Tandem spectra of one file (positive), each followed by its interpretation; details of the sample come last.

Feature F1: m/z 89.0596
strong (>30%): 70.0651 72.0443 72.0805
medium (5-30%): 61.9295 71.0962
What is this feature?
No confident formula. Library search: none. Elutes at 876 s.

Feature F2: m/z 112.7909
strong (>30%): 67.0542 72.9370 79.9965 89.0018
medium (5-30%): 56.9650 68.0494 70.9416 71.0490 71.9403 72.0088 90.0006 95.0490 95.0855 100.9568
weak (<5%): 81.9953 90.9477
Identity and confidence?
No confident formula. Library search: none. Elutes at 882 s.

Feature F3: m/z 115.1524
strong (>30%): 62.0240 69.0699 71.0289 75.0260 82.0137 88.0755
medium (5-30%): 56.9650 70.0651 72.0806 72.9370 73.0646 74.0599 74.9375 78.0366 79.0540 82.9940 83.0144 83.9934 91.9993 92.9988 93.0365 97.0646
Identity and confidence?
No confident formula. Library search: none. Elutes at 882 s.

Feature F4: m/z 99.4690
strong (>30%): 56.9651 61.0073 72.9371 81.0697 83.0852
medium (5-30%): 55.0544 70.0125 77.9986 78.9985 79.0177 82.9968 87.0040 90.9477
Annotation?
No confident formula. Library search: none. Elutes at 886 s.

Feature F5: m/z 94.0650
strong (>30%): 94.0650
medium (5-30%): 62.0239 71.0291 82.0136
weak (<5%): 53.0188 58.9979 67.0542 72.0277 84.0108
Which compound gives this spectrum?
Neutral losses: HCN to 67.0542. By mass alone: 67.0542 C5H7+. No confident formula. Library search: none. Elutes at 889 s.

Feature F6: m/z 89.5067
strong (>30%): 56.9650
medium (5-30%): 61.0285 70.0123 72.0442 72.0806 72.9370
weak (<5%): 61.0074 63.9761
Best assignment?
No confident formula. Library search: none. Elutes at 893 s.

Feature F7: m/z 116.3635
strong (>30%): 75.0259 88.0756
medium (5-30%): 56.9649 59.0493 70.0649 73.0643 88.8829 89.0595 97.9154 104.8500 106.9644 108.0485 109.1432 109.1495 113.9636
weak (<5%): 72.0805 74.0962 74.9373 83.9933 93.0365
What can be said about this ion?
No confident formula. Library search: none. Elutes at 894 s.

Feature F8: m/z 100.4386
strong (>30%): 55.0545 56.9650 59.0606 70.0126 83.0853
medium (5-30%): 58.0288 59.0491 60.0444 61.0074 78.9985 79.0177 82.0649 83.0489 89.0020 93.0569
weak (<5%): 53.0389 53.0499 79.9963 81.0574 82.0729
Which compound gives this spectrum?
No confident formula. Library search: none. Elutes at 894 s.

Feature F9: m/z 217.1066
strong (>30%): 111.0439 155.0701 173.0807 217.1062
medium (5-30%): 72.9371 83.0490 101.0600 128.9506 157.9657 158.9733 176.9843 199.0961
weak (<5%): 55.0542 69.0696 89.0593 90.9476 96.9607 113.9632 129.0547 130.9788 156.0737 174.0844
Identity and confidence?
[M+H]+ of C10H16O5; best candidate, uncertain: Lactone G (AA-DEG), O=C1CCCCC(=O)OCCOCCO1. Confidence 0.61. Elutes at 898 s.
Candidates for C10H16O5 [M+H]+, with the chance of each: 0.61 Lactone G (AA-DEG), O=C1CCCCC(=O)OCCOCCO1 | 0.39 none of these
Peak formulas, by exact mass: 55.0542: C4H7+ | 69.0696: C5H9+ | 83.0490: C5H7O+ | 89.0593: C4H9O2+ | 101.0600: C5H9O2+ | 111.0439: C6H7O2+ | 155.0701: C8H11O3+ | 173.0807: C8H13O4+ | 199.0961: C10H15O4+ | 217.1062: C10H17O5+ (precursor)

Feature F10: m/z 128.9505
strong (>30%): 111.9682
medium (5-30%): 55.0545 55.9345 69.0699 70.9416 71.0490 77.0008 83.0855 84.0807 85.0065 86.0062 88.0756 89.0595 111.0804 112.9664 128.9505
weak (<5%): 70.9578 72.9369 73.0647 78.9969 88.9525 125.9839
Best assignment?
Ion formula probably C2H3Cl2O2+. The call may need more than this one scan. Some main peaks are unassigned, so the spectrum may be mixed. Elutes at 899 s.

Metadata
Listed for the study as a whole: Aspergillaceae sp., Meruliaceae sp.
MS platform: Q Exactive Plus
Study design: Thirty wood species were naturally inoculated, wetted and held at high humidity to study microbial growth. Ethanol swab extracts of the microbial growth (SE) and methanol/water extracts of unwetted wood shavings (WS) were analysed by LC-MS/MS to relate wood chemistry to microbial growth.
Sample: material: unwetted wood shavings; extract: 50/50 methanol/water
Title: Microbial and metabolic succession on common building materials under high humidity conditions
